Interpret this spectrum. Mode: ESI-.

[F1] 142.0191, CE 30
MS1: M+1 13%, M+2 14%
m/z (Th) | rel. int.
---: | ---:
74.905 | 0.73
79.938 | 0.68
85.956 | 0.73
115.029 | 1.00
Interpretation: Likely inorganic or metal-containing ion. Estimated probability 0.65. RT 10.1 min.

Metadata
Sample origin: Homo sapiens
MS platform: Thermo Q Exactive HF hybrid Orbitrap
Mass range: lowmz
Time: 12 days
Method: reversed phase C18, negative mode
Treatment: fatty acid supplementation
Genotype: HADHA mutant
Material: iPSC-derived cardiomyocytes
Data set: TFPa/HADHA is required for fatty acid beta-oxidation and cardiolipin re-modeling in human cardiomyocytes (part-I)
